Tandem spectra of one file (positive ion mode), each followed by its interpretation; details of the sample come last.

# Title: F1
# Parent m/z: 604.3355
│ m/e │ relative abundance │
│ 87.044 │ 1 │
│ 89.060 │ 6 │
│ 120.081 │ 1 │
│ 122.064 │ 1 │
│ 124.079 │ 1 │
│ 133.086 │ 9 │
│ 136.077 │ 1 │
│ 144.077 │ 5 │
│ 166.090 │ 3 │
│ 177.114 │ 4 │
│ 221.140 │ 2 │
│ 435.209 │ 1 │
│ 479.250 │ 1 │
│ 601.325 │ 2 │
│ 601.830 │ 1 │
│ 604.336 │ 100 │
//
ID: Low-mass fragments fit 120.081 C8H10N+, 89.060 C4H9O2+, 87.044 C4H7O2+. Commonly read as 89.060 (polyethylene glycol unit), though other structures fit. Formula: undetermined. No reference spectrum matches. Eluted at 4.1 min.

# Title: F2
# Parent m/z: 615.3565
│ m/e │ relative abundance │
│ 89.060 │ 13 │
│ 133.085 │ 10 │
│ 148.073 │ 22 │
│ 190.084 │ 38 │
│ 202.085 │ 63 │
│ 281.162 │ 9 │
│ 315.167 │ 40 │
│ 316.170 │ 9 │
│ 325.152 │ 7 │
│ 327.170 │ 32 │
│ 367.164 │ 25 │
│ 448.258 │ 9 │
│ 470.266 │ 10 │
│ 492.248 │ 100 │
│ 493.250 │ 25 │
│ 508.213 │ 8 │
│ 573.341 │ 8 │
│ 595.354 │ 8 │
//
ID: Low-mass fragments fit 89.060 C4H9O2+. Formula: undetermined. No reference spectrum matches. Eluted at 4.2 min.

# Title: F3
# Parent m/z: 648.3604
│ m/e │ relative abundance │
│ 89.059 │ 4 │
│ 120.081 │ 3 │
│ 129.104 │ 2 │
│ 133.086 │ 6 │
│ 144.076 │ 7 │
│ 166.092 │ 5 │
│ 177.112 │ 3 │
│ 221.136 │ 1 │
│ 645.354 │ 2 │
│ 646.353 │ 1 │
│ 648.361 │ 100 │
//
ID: Low-mass fragments fit 144.076 C5H10N3O2+, 133.086 C6H13O3+, 120.081 C8H10N+, 89.059 C4H9O2+. Commonly read as 133.086 (polyethylene glycol unit), 120.081 (phenylalanine immonium), 89.059 (polyethylene glycol unit), though other structures fit. Formula: undetermined. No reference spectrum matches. Eluted at 4.2 min.

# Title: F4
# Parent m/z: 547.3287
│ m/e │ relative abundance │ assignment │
│ 126.094 │ 4 │  │
│ 180.103 │ 5 │ C10H14NO2+ │
│ 225.142 │ 5 │  │
│ 271.146 │ 12 │ C16H19N2O2+ │
│ 272.154 │ 43 │  │
│ 273.156 │ 13 │  │
│ 297.161 │ 36 │ C18H21N2O2+ │
│ 298.169 │ 100 │ C18H22N2O2+• │
│ 299.171 │ 24 │  │
│ 300.181 │ 5 │  │
│ 404.196 │ 4 │ C24H26N3O3+ │
│ 420.233 │ 21 │ C30H30NO+ │
│ 421.238 │ 5 │  │
│ 422.245 │ 55 │ C25H32N3O3+ │
│ 423.254 │ 16 │ C27H35O4+ │
│ 424.253 │ 9 │  │
│ 545.314 │ 17 │  │
│ 547.331 │ 45 │ C32H43N4O4+ precursor │
//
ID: Tentative composition C32H43N4O4+. This scan alone may not settle the call. Eluted at 4.4 min.

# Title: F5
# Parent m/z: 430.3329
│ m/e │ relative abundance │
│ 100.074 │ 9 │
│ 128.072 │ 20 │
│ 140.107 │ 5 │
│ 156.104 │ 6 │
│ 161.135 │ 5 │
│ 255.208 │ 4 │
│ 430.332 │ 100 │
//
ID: Ion formula C27H44NO3+; adduct and structure open. This scan alone may not settle the call. Eluted at 4.3 min.

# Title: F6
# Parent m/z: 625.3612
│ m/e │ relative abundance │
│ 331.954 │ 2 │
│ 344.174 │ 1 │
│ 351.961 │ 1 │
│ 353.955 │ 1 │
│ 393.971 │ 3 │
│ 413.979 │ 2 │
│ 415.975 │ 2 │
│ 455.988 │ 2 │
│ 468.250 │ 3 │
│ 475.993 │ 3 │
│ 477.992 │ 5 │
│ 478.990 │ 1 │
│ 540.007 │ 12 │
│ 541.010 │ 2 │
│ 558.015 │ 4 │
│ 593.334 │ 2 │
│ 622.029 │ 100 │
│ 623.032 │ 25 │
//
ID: Ion formula C34H49N4O7+; adduct and structure open. This scan alone may not settle the call. Much of the strong signal is not assigned to this ion. Eluted at 4.2 min.

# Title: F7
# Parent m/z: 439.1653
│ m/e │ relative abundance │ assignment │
│ 169.053 │ 8 │ C8H10ClN2+ │
│ 171.049 │ 3 │  │
│ 178.075 │ 4 │  │
│ 180.081 │ 16 │ C13H10N+ │
│ 190.066 │ 7 │ C14H8N+ │
│ 192.081 │ 15 │ C14H10N+ │
│ 205.076 │ 3 │  │
│ 206.084 │ 11 │ C14H10N2+• │
│ 207.092 │ 100 │ C14H11N2+ │
│ 208.096 │ 15 │  │
│ 235.098 │ 12 │ C14H11N4+ │
│ 236.100 │ 2 │  │
│ 258.104 │ 5 │  │
│ 322.135 │ 3 │  │
│ 339.161 │ 7 │ C22H19N4+ │
│ 346.098 │ 3 │  │
│ 360.126 │ 3 │  │
│ 375.137 │ 5 │  │
//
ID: [M+H]+ of C22H23ClN6O2; a weak lead is CC(O)CCc1nc(Cl)c(CO)n1Cc1ccc(-c2ccccc2-c2nn[nH]n2)cc1 or something close to it. Eluted at 4.4 min.
Structure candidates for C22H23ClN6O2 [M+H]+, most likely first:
CC(O)CCc1nc(Cl)c(CO)n1Cc1ccc(-c2ccccc2-c2nn[nH]n2)cc1, p=0.41
CCCC(O)c1nc(Cl)c(CO)n1Cc1ccc(-c2ccccc2-c2nn[nH]n2)cc1, p=0.06
none of these, p=0.53

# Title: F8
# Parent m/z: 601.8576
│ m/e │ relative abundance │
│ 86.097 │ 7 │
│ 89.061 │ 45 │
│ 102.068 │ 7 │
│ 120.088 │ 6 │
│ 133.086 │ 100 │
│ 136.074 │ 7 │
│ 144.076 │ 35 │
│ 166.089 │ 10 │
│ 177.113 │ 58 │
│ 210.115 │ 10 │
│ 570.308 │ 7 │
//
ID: Low-mass fragments fit 144.076 C5H10N3O2+, 133.086 C6H13O3+, 89.061 C4H9O2+, 86.097 C5H12N+. Commonly read as 133.086 (polyethylene glycol unit), 89.061 (polyethylene glycol unit), though other structures fit. Formula: undetermined. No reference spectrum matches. Eluted at 4.1 min.

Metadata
Organism: Homo sapiens
Mass spectrometer: maXis
Preparation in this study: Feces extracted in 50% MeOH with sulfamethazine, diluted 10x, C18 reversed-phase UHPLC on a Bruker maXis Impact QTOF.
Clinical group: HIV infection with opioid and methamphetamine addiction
Method: C18 RP-UHPLC, Bruker maXis Impact
Treatment: with buffer
Extract: 50% methanol
Material: feces
Study: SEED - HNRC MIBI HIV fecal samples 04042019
